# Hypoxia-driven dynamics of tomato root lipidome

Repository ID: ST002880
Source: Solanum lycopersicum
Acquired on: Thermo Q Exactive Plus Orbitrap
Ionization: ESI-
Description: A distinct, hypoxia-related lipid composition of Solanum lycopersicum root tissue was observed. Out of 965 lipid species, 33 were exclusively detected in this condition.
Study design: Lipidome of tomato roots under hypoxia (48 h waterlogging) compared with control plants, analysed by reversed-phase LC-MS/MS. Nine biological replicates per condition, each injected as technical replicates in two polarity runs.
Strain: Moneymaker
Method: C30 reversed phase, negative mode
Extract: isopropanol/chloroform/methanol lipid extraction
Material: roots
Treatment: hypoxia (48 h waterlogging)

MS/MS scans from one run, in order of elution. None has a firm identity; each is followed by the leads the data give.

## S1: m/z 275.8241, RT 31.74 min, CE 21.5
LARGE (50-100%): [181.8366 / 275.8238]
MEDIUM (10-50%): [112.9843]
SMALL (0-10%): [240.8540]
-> Reads as inorganic or metal-containing ion. This scan alone may not settle the call.

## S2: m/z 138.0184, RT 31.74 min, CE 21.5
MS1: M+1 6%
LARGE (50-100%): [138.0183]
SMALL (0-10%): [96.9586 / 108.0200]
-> Reads as inorganic or metal-containing ion. This scan alone may not settle the call.

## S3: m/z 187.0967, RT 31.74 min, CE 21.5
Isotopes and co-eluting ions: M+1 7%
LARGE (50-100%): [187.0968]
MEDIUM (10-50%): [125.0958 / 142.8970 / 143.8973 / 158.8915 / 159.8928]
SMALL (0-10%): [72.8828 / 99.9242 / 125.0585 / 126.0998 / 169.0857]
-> Reads as inorganic or metal-containing ion. This scan alone may not settle the call.

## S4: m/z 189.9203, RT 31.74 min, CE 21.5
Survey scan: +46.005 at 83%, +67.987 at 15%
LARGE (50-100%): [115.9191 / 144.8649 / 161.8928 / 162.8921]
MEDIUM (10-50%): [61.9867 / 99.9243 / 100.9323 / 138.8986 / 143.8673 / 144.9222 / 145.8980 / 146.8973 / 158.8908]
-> Reads as inorganic or metal-containing ion.

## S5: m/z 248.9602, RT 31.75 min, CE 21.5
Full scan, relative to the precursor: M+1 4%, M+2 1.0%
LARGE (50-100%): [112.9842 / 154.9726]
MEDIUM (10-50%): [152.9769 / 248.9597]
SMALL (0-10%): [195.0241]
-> Reads as inorganic or metal-containing ion.

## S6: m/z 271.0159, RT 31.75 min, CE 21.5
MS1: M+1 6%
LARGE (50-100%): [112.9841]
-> Reads as inorganic or metal-containing ion.

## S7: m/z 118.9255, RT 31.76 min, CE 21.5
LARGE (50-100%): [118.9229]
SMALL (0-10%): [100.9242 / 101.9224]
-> Reads as inorganic or metal-containing ion. This scan alone may not settle the call. The spectrum may be mixed.

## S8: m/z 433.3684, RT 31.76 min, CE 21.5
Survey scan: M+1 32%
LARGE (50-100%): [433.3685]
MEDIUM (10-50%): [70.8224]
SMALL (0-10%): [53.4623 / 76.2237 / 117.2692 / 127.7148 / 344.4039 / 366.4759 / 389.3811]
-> Ion formula C28H49O3-; adduct and structure open. This scan alone may not settle the call.

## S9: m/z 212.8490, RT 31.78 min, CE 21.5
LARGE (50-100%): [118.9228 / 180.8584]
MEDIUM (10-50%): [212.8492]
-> Reads as inorganic or metal-containing ion. The spectrum may be mixed.

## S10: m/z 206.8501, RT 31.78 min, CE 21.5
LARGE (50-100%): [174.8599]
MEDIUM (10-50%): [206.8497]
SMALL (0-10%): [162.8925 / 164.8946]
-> Reads as inorganic or metal-containing ion.

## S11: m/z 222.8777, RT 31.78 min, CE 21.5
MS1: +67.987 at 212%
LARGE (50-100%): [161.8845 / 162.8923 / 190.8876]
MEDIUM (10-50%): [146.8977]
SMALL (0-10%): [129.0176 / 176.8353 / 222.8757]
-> Reads as inorganic or metal-containing ion.

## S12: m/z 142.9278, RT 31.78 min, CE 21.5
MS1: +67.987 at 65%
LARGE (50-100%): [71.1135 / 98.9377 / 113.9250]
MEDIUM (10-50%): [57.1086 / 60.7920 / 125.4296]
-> Reads as inorganic or metal-containing ion. This scan alone may not settle the call.

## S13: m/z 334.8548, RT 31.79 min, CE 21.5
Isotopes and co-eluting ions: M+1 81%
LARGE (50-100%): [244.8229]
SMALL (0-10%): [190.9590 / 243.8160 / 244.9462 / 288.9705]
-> Reads as inorganic or metal-containing ion. This scan alone may not settle the call.

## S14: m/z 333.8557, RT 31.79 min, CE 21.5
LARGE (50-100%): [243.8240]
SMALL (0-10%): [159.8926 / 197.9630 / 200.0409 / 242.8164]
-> Reads as inorganic or metal-containing ion. This scan alone may not settle the call.

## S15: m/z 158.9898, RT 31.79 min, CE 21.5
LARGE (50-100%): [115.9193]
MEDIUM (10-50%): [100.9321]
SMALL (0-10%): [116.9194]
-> Reads as inorganic or metal-containing ion. The spectrum may be mixed.
